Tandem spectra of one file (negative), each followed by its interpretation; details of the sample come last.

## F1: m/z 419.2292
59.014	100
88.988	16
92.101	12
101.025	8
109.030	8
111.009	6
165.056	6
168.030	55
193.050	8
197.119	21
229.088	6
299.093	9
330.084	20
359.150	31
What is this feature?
Tentative formulas, best first: C21H31N4O5- (75% of fragment height). Small ions: 109.030 C6H5O2-, 101.025 C4H5O3-, 59.014 C2H3O2-. Energy setting: 27.5.

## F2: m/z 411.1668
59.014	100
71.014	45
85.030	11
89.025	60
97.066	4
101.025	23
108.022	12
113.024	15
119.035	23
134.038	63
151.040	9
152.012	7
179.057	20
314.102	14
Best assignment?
Assigned ions: 89.025 C3H5O3-, 59.014 C2H3O2-. Ion C20H27O9-, likely [M-H]- of C20H28O9; structure open. (p = 0.85). Energy setting: 27.5.

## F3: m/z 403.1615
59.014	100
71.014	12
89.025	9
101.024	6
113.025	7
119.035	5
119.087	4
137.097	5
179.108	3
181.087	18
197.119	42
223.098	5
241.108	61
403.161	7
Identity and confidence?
Peaks explained: 241.108 C12H17O5-, 59.014 C2H3O2-. Tentatively CC(=CC=CCC(C)C(O)CC(=O)O)C(=O)OC1OC(CO)C(O)C(O)C1O or a related isomer (C18H28O10, [M-H]-). (p = 0.51). Energy setting: 27.5.

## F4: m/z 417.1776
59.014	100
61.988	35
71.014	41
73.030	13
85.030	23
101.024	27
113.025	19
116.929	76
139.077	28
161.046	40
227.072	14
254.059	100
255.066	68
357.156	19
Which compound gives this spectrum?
Mass differences fit C2H4O2 to 357.156. Small ions: 101.024 C4H5O3-, 71.014 C3H3O2-, 59.014 C2H3O2-. Energy setting: 27.5.

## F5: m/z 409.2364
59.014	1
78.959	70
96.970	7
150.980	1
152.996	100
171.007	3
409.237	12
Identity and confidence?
Peaks explained: 152.996 C3H6O5P-, 96.970 H2O4P-, 78.959 O3P-. Probably LPA 16:0, C19H39O7P, as [M-H]-. (p = 0.84). Energy setting: 27.5.

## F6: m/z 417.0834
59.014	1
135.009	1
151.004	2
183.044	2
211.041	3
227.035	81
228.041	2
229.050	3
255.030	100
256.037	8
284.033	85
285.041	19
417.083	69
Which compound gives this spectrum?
Main product ions: 285.041 C15H9O6-, 227.035 C13H7O4-. Likely Juglanin, O=c1c(OC2OC(CO)C(O)C2O)c(-c2ccc(O)cc2)oc2cc(O)cc(O)c12 or a close isomer (C20H18O10, [M-H]-). (p = 0.85). Energy setting: 27.5.
Possible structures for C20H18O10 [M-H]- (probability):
- Juglanin, O=c1c(OC2OC(CO)C(O)C2O)c(-c2ccc(O)cc2)oc2cc(O)cc(O)c12, p=20%
- Kaempferol-3-O-arabinoside, O=c1c(OC2OCC(O)C(O)C2O)c(-c2ccc(O)cc2)oc2cc(O)cc(O)c12, p=14%
- other, p=66%

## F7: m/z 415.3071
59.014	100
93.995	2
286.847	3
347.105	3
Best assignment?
Tentative composition C23H43O6-. (p = 0.89). Energy setting: 27.5.

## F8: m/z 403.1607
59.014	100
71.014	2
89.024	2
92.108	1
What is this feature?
Ion C18H27O10-, likely [M-H]- of C18H28O10; structure open. (p = 0.89). Energy setting: 27.5.

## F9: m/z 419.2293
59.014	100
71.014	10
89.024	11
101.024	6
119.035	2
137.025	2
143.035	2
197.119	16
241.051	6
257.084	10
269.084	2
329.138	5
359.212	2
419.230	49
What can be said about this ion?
Main product ions: 197.119 C11H17O3-, 89.024 C3H5O3-, 71.014 C3H3O2-, 59.014 C2H3O2-. Tentative composition C20H35O9-. (p = 0.86). Energy setting: 27.5.

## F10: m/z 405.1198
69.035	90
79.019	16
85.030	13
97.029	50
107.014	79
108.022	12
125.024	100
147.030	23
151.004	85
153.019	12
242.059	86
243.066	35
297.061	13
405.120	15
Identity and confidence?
Fragment formulas: 243.066 C14H11O4-, 147.030 C5H7O5-, 125.024 C6H5O3-, 97.029 C5H5O2-, 79.019 C5H3O-, 69.035 C4H5O-. Tentatively trichocarpin, O=C(OCc1ccccc1)c1cc(O)ccc1OC1OC(CO)C(O)C(O)C1O or a related isomer (C20H22O9, [M-H]-). Class: Organooxygen compounds. (p = 0.52). Energy setting: 27.5.
Possible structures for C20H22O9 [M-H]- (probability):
- trichocarpin, O=C(OCc1ccccc1)c1cc(O)ccc1OC1OC(CO)C(O)C(O)C1O, p=52%
- other, p=48%

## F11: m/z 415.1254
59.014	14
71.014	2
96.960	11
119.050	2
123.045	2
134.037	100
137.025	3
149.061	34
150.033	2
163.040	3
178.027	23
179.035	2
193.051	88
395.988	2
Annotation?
Fragment formulas: 193.051 C10H9O4-, 149.061 C9H9O2-, 59.014 C2H3O2-. Tentatively COc1cc(C=CC(=O)O)ccc1OC1OC(CO)C(O)C(O)C1O or a related isomer (C16H20O9, [M+CH3COO]-). Class: Organooxygen compounds. (p = 0.51). Energy setting: 27.5.
Possible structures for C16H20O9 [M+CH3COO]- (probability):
- COc1cc(C=CC(=O)O)ccc1OC1OC(CO)C(O)C(O)C1O, p=13%
- COc1ccc(C=CC(=O)O)cc1OC1OC(CO)C(O)C(O)C1O, p=3%
- other, p=84%

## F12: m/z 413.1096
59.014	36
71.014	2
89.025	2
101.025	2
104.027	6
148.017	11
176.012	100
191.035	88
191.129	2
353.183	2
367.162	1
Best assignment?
Assigned ions: 191.035 C10H7O4-, 59.014 C2H3O2-. Likely Scopolin, COc1cc2ccc(=O)oc2cc1OC1OC(CO)C(O)C(O)C1O or a close isomer (C16H18O9, [M+CH3COO]-). (p = 0.88). Energy setting: 27.5.
Possible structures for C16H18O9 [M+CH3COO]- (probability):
- Scopolin, COc1cc2ccc(=O)oc2cc1OC1OC(CO)C(O)C(O)C1O, p=36%
- Magnolioside, COc1cc2oc(=O)ccc2cc1OC1OC(CO)C(O)C(O)C1O, p=7%
- other, p=57%

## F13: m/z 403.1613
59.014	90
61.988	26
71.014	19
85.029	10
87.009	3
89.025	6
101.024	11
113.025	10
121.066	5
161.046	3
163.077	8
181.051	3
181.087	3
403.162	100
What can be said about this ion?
Peaks explained: 71.014 C3H3O2-, 59.014 C2H3O2-. Tentative composition C18H27O10-. (p = 0.78). Energy setting: 27.5.

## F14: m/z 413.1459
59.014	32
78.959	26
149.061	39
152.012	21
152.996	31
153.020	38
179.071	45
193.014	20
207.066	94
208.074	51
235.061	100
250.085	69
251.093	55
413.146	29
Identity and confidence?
Mass differences fit C6H10O5 to 251.093. Small ions: 59.014 C2H3O2-. Energy setting: 27.5.

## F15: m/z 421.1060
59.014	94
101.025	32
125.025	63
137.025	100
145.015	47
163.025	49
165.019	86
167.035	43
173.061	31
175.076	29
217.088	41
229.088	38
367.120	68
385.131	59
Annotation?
Assigned ions: 165.019 C8H5O4-, 137.025 C7H5O3-, 59.014 C2H3O2-. Ion C21H22ClO7-, likely [M+Cl]- of C21H22O7; structure open. (p = 0.83). Energy setting: 27.5.

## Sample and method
Organism listed for the study: Cercis glabra
Mass spectrometer: Q Exactive
Study: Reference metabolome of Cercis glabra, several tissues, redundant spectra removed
